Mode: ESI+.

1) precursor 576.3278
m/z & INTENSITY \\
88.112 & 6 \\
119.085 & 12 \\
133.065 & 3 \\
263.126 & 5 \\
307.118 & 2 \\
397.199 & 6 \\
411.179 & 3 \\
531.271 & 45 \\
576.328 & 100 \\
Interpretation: Precursor loses C2H7N to 531.271. Small ions: 119.085 C9H11+, 88.112 C5H14N+. Tentative formulas, best first: C26H52NNaO9P+ 0.14. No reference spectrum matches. RT 2.1 min.

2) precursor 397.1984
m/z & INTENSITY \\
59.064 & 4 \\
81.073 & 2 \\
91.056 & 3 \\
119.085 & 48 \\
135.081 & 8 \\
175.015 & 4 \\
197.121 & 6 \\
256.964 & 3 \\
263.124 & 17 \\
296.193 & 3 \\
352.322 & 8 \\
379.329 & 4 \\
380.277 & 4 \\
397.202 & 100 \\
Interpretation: Small ions: 135.081 C9H11O+, 119.085 C9H11+. Formula: undetermined. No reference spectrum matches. RT 2.2 min.

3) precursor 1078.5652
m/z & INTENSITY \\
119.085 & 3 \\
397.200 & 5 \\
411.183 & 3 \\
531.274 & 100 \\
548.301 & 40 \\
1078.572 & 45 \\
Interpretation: Tentative composition C66H80NO12+. Another ion of the same compound would help confirm this. Much of the strong signal is not assigned to this ion. RT 2.2 min.

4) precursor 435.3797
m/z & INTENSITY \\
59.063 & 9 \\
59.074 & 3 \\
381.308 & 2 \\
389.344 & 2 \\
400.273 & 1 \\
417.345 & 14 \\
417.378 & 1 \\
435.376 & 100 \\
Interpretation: Tentative composition C23H51N2O5+. Another ion of the same compound would help confirm this. RT 2.2 min.

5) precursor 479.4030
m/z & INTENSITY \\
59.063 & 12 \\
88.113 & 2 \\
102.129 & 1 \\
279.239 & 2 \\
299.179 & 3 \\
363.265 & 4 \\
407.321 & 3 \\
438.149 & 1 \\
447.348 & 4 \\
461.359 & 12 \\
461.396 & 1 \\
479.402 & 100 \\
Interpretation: Tentative composition C25H55N2O6+. Another ion of the same compound would help confirm this. RT 2.2 min.

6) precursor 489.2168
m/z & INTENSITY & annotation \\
147.020 & 9 & C5H8O3P+ \\
175.011 & 4 &  \\
237.143 & 8 &  \\
265.178 & 8 &  \\
321.031 & 28 &  \\
347.086 & 4 &  \\
375.893 & 3 &  \\
377.091 & 100 & C15H23O7P2+ \\
433.154 & 60 & C19H31O7P2+ (loss of C4H8) \\
489.218 & 81 & C23H39O7P2+ precursor \\
Interpretation: Tentative composition C23H39O7P2+. Another ion of the same compound would help confirm this. (p = 0.72). RT 2.2 min.

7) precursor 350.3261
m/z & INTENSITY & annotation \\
89.061 & 19 &  \\
133.086 & 6 &  \\
151.096 & 100 & C6H15O4+ \\
333.300 & 42 & C19H41O4+ (loss of NH3) \\
350.326 & 42 & C19H44NO4+ precursor \\
Interpretation: [M+NH4]+ of C19H40O4; a weak lead is 2-[2-(2-tridecoxyethoxy)ethoxy]ethanol, CCCCCCCCCCCCCOCCOCCOCCO or something close to it. Class: Organooxygen compounds. (p = 0.51). RT 2.2 min.
Structure candidates for C19H40O4 [M+NH4]+, most likely first: 2-[2-(2-tridecoxyethoxy)ethoxy]ethanol, CCCCCCCCCCCCCOCCOCCOCCO 0.51; other 0.49

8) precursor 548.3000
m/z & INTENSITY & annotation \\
104.108 & 6 &  \\
119.086 & 18 & C9H11+ \\
133.064 & 3 &  \\
146.981 & 4 &  \\
263.127 & 6 & C15H19O4+ \\
307.116 & 3 &  \\
343.311 & 4 &  \\
397.199 & 6 & C24H29O5+ \\
411.177 & 5 &  \\
488.283 & 20 &  \\
489.286 & 100 & C31H39NO4+• \\
531.271 & 88 & C33H39O6+ (loss of NH3) \\
548.295 & 9 & C33H42NO6+ precursor \\
Interpretation: Tentative composition C33H42NO6+. A better scan would help confirm this. (p = 0.83). RT 2.3 min.

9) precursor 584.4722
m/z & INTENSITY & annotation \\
89.060 & 2 & C4H9O2+ \\
133.086 & 5 & C6H13O3+ \\
177.111 & 3 & C8H17O4+ \\
184.073 & 2 &  \\
185.076 & 1 &  \\
221.138 & 1 &  \\
371.227 & 28 & C16H35O9+ \\
508.366 & 2 &  \\
525.376 & 4 &  \\
526.375 & 29 &  \\
549.449 & 1 &  \\
554.334 & 1 &  \\
567.447 & 5 & C30H63O9+ (loss of NH3) \\
584.473 & 100 & C30H66NO9+ precursor \\
Interpretation: Ion formula C30H66NO9+; adduct and structure open. Class: Organooxygen compounds. (p = 0.96). RT 2.3 min.

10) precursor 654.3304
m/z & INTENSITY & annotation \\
337.024 & 3 &  \\
393.087 & 4 & C15H23O8P2+ \\
525.180 & 12 & C25H35O8P2+ \\
581.242 & 33 & C29H43O8P2+ (loss of C4H11N) \\
637.305 & 100 & C33H51O8P2+ (loss of NH3) \\
654.331 & 14 & C33H54NO8P2+ precursor \\
Interpretation: [M+NH4]+ of C33H50O8P2; best candidate, uncertain: CC(C)(C)c1ccc(OP2(=O)OCC3(CO2)COP(=O)(Oc2ccc(C(C)(C)C)cc2C(C)(C)C)OC3)c(C(C)(C)C)c1. (p = 0.63). RT 2.5 min.
Structure candidates for C33H50O8P2 [M+NH4]+, most likely first: CC(C)(C)c1ccc(OP2(=O)OCC3(CO2)COP(=O)(Oc2ccc(C(C)(C)C)cc2C(C)(C)C)OC3)c(C(C)(C)C)c1 0.63; other 0.37

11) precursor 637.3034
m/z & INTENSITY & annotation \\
337.024 & 8 &  \\
393.086 & 8 & C15H23O8P2+ \\
469.117 & 5 & C21H27O8P2+ \\
525.180 & 24 & C25H35O8P2+ \\
581.242 & 73 & C29H43O8P2+ (loss of C4H8) \\
637.304 & 100 & C33H51O8P2+ precursor \\
Interpretation: Tentative composition C33H51O8P2+. Another ion of the same compound would help confirm this. (p = 0.72). RT 2.6 min.

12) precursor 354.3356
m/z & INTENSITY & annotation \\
69.072 & 4 &  \\
97.099 & 6 &  \\
109.103 & 6 &  \\
128.113 & 4 &  \\
177.159 & 4 &  \\
212.198 & 8 &  \\
228.192 & 7 &  \\
249.213 & 5 &  \\
263.242 & 4 &  \\
301.282 & 9 &  \\
319.300 & 39 & C22H39O+ (loss of H2O + NH3) \\
336.327 & 53 & C22H42NO+ (loss of H2O) \\
337.307 & 26 &  \\
354.337 & 100 & C22H44NO2+ precursor \\
Interpretation: Ion formula C22H44NO2+; adduct and structure open. A better scan would help confirm this. (p = 0.91). RT 2.6 min.

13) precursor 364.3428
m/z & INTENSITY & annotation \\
89.060 & 18 &  \\
133.084 & 7 &  \\
151.096 & 100 & C6H15O4+ \\
347.315 & 45 & C20H43O4+ (loss of NH3) \\
364.343 & 45 & C20H46NO4+ precursor \\
Interpretation: [M+NH4]+ of C20H42O4; probably 2-[2-(2-tetradecoxyethoxy)ethoxy]ethanol, CCCCCCCCCCCCCCOCCOCCOCCO or a near isomer. Class: Organooxygen compounds. (p = 0.72). RT 2.7 min.
Structure candidates for C20H42O4 [M+NH4]+, most likely first: 2-[2-(2-tetradecoxyethoxy)ethoxy]ethanol, CCCCCCCCCCCCCCOCCOCCOCCO 0.72; other 0.28

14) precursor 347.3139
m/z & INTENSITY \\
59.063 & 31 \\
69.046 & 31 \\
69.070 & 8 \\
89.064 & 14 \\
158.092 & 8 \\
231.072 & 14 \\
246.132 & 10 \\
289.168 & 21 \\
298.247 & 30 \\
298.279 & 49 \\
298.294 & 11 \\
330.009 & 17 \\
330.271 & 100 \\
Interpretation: Small ions: 69.070 C5H9+. Formula: undetermined. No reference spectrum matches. RT 2.8 min.

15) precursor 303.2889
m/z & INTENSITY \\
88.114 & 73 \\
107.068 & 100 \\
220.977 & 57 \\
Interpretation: Tentative composition C18H39O3+. Another ion of the same compound would help confirm this. RT 2.8 min.

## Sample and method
Method: positive mode QTOF lipidomics
Run type: pooled QC
Dataset: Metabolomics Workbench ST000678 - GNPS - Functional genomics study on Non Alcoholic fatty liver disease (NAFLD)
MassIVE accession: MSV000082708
